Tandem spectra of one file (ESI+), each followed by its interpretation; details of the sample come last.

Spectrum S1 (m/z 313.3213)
81.071 : 15% C6H9+
91.055 : 51% C7H7+
93.070 : 8% C7H9+
95.086 : 17% C7H11+
105.070 : 10% C8H9+
107.086 : 8% C8H11+
109.102 : 11% C8H13+
119.086 : 9% C9H11+ (loss of C10H30N2O)
129.070 : 8%
133.101 : 8% C10H13+ (loss of C9H28N2O)
142.159 : 52% C9H20N+ (loss of C10H21NO)
143.086 : 9%
149.023 : 19%
157.101 : 8%
169.101 : 7%
171.117 : 7%
172.170 : 65% C10H22NO+ (loss of C9H19N)
183.117 : 7%
197.133 : 8%
239.143 : 10%
281.190 : 7%
313.321 : 100% C19H41N2O+ (precursor)
Interpretation: C19H41N2O+; most likely C19H40N2O as [M+H]+. No structure assigned. Likely class: Carboxylic acids and derivatives. Observed at 10.5 min.

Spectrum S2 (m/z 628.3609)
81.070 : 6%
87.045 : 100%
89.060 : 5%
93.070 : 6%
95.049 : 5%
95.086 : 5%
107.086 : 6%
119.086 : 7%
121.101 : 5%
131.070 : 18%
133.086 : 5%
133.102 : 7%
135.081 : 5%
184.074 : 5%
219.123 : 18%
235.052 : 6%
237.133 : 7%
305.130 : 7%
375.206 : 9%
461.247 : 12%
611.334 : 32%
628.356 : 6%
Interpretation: Low-mass fragments fit 133.102 C10H13+, 131.070 C6H11O3+, 121.101 C9H13+, 119.086 C9H11+, 107.086 C8H11+, 95.086 C7H11+, 93.070 C7H9+, 89.060 C4H9O2+, 87.045 C4H7O2+, 81.070 C6H9+. No formula scored well. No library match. Observed at 10.6 min.

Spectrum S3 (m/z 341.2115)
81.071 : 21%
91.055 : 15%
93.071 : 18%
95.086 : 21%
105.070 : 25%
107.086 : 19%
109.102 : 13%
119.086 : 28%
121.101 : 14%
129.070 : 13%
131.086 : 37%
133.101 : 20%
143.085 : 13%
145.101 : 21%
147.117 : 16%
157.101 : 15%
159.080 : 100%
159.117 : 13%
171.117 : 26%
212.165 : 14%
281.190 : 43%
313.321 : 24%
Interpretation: Losses from the precursor: C2H4O2 to 281.190. Low-mass fragments fit 171.117 C13H15+, 159.080 C11H11O+, 157.101 C12H13+, 147.117 C11H15+, 133.101 C10H13+, 131.086 C10H11+, 129.070 C10H9+, 121.101 C9H13+, 119.086 C9H11+, 109.102 C8H13+, 107.086 C8H11+, 105.070 C8H9+, 95.086 C7H11+, 93.071 C7H9+, 91.055 C7H7+, 81.071 C6H9+. No formula scored well. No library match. Observed at 10.8 min.

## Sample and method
Source given for the study: environmental samples
MS platform: Q Exactive
Preparation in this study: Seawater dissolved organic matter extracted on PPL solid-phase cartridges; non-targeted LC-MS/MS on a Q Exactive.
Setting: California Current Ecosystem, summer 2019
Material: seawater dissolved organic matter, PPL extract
Extract: PPL solid-phase extraction
Dataset: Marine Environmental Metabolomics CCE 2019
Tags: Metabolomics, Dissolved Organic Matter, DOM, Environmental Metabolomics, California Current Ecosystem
